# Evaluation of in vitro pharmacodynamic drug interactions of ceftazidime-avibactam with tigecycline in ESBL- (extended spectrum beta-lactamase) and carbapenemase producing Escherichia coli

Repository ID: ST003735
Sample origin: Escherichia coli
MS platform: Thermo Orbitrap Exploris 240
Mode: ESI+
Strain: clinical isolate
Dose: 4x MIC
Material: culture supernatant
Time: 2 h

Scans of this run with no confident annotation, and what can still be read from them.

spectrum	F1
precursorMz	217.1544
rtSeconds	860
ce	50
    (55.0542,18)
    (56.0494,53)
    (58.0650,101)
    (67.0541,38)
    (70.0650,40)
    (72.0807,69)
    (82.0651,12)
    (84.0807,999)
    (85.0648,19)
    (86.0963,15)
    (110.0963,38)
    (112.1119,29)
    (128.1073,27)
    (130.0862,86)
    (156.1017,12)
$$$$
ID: Main product ions: 130.0862 C6H12NO2+, 84.0807 C5H10N+, 58.0650 C3H8N+. [M+H]+ of C10H20N2O3; best candidate, uncertain: N2-acetyl,N6,N6-dimethyllysine, CC(=O)NC(CCCCN(C)C)C(=O)O. Estimated probability 0.67. The spectrum may be mixed.
Possible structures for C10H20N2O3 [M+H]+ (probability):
N2-acetyl,N6,N6-dimethyllysine, CC(=O)NC(CCCCN(C)C)C(=O)O: 0.67
other: 0.33

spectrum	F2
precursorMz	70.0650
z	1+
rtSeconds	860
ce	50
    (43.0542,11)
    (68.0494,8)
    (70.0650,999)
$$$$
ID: Neutral losses: HCN to 43.0542. Composition C4H8N+; not identified further. Possibly formed in the source. Estimated probability 0.99.

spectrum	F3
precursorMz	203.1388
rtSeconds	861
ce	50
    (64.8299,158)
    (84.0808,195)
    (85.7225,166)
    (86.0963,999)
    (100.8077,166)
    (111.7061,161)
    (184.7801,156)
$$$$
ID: Assigned ions: 86.0963 C5H12N+, 84.0808 C5H10N+. Likely formula C9H18N2O3 ([M+H]+, ion C9H19N2O3+). Estimated probability 0.72.
Possible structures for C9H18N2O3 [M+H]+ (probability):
Leu-ala, CC(C)CC(N)C(=O)NC(C)C(=O)O: 0.10
Ala-Leu, CC(C)CC(NC(=O)C(C)N)C(=O)O: 0.06
Ala-Ile, CCC(C)C(NC(=O)C(C)N)C(=O)O: 0.05
H-ile-ala-oh, CCC(C)C(N)C(=O)NC(C)C(=O)O: 0.03
other: 0.76

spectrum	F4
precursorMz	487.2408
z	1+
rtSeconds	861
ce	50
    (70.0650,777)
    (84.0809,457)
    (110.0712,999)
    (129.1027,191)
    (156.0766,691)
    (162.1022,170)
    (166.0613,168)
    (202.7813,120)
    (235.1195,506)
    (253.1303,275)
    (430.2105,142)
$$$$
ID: Main product ions: 110.0712 C5H8N3+, 70.0650 C4H8N+. Likely formula C22H30N8O5 ([M+H]+, ion C22H31N8O5+). Estimated probability 0.77.
Possible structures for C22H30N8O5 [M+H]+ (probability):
O=C(O)C(Cc1cnc[nH]1)NC(=O)C1CCCN1C(=O)C(Cc1cnc[nH]1)NC(=O)C1CCCN1 (in silico): 0.14
NC(Cc1cnc[nH]1)C(=O)N1CCCC1C(=O)N1CCCC1C(=O)NC(Cc1cnc[nH]1)C(=O)O (in silico): 0.04
other: 0.82

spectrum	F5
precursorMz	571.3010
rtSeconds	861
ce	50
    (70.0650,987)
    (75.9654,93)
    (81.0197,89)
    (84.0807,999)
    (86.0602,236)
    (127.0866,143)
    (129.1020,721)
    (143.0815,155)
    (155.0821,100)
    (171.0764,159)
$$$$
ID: Low-mass fragments fit 129.1020 C6H13N2O+, 84.0807 C5H10N+, 70.0650 C4H8N+. Possible markers: 84.0807 (lysine or pipecolate immonium), 70.0650 (proline immonium). No confident formula. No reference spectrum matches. The spectrum may be mixed.

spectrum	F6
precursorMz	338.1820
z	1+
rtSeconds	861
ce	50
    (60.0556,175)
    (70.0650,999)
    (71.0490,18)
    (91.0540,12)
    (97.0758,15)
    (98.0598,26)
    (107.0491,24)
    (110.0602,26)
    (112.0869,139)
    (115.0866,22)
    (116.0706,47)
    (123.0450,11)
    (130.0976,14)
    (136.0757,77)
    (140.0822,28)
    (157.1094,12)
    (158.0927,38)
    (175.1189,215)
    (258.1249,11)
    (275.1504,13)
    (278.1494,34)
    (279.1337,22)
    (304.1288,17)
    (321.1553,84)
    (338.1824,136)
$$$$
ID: Assigned ions: 175.1189 C6H15N4O2+, 70.0650 C4H8N+. Tentatively Arginyltyrosine, N=C(N)NCCCC(N)C(=O)NC(Cc1ccc(O)cc1)C(=O)O or a related isomer (C15H23N5O4, [M+H]+). Likely class: Carboxylic acids and derivatives. Estimated probability 0.51.
Possible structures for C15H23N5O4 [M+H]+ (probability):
Arginyltyrosine, N=C(N)NCCCC(N)C(=O)NC(Cc1ccc(O)cc1)C(=O)O: 0.13
Kyotorphin, N=C(N)NCCCC(NC(=O)C(N)Cc1ccc(O)cc1)C(=O)O: 0.10
other: 0.77

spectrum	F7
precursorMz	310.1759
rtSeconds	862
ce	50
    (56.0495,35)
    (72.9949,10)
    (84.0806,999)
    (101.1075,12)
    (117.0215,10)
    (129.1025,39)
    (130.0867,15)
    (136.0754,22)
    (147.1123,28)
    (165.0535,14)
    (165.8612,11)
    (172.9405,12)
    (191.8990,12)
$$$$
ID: Tentatively H-Lys-Tyr-OH, NCCCCC(N)C(=O)NC(Cc1ccc(O)cc1)C(=O)O or a related isomer (C15H23N3O4, [M+H]+). Estimated probability 0.52.
Possible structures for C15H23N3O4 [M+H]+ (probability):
H-Lys-Tyr-OH, NCCCCC(N)C(=O)NC(Cc1ccc(O)cc1)C(=O)O: 0.29
tyrosyllysine, NCCCCC(NC(=O)C(N)Cc1ccc(O)cc1)C(=O)O: 0.07
other: 0.64

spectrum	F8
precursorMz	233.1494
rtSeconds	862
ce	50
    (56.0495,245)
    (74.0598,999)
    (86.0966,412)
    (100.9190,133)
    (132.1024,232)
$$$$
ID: Main product ions: 132.1024 C6H14NO2+, 86.0966 C5H12N+, 74.0598 C3H8NO+, 56.0495 C3H6N+. Likely formula C10H20N2O4 ([M+H]+, ion C10H21N2O4+). Estimated probability 0.97.
Possible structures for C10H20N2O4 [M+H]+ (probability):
Threonylleucine, CC(C)CC(NC(=O)C(N)C(C)O)C(=O)O: 0.30
Thr-Ile, CCC(C)C(NC(=O)C(N)C(C)O)C(=O)O: 0.10
other: 0.60

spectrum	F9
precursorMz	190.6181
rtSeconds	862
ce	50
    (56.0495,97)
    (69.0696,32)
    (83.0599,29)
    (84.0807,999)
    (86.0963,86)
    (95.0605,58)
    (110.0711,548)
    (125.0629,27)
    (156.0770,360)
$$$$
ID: No confident formula. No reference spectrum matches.

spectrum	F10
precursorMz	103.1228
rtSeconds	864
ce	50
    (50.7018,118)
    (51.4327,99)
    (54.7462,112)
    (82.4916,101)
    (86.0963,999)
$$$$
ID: Neutral losses: NH3 to 86.0963. Likely formula C5H14N2 ([M+H]+, ion C5H15N2+). Likely class: Organonitrogen compounds. This scan alone may not settle the call. Estimated probability 0.79.
Possible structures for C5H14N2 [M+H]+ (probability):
Cadaverine, NCCCCCN: 0.33
Dimethylaminopropylamine, CN(C)CCCN: 0.06
N-Isopropylethylenediamine, CC(C)NCCN: 0.04
other: 0.57

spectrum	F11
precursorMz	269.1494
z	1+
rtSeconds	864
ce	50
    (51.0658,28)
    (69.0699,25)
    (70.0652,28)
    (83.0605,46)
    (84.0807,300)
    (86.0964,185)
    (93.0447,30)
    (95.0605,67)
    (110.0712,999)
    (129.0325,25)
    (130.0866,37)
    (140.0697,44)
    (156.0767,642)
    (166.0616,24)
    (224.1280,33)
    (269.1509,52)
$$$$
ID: Peaks explained: 140.0697 C7H10NO2+, 95.0605 C5H7N2+, 86.0964 C5H12N+, 84.0807 C5H10N+, 83.0605 C4H7N2+. Best ion formula, uncertain: C13H21N2O4+. The spectrum may be mixed.

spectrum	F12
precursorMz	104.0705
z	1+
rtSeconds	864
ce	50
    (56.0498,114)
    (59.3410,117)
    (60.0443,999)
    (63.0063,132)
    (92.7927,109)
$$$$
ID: Peaks explained: 60.0443 C2H6NO+, 56.0498 C3H6N+. Likely formula C4H9NO2 ([M+H]+, ion C4H10NO2+). Estimated probability 0.77.

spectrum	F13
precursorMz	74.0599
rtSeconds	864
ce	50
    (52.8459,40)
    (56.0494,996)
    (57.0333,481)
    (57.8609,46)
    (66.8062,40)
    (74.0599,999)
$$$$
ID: Neutral losses: NH3 to 57.0333, H2O to 56.0494. Fragment formulas: 57.0333 C3H5O+, 56.0494 C3H6N+. Composition C3H8NO+; not identified further. Possibly formed in the source. Estimated probability 1.00.

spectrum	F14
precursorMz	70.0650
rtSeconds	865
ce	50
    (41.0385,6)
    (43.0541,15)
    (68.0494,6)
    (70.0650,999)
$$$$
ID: Neutral losses: HCN to 43.0541. Fragment formulas: 43.0541 C3H7+, 41.0385 C3H5+. Composition C4H8N+; not identified further. Possibly formed in the source. Estimated probability 0.99.

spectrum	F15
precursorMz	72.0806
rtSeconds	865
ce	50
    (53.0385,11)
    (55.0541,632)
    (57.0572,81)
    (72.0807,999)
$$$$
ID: Neutral losses: NH3 to 55.0541. Composition C4H10N+; not identified further. Estimated probability 1.00.

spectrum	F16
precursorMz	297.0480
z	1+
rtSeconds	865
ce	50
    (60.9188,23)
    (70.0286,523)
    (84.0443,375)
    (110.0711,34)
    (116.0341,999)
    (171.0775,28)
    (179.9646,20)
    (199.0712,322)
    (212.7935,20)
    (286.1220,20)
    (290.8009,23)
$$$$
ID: Neutral losses: H3PO4 to 199.0712. Main product ions: 199.0712 C8H11N2O4+, 116.0341 C4H6NO3+, 84.0443 C4H6NO+, 70.0286 C3H4NO+. Best ion formula, uncertain: C8H14N2O8P+. Estimated probability 0.59.
Possible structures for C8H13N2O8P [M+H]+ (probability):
O=C1CCC(C(=O)NC(COP(=O)(O)O)C(=O)O)N1 (in silico): 0.16
other: 0.84
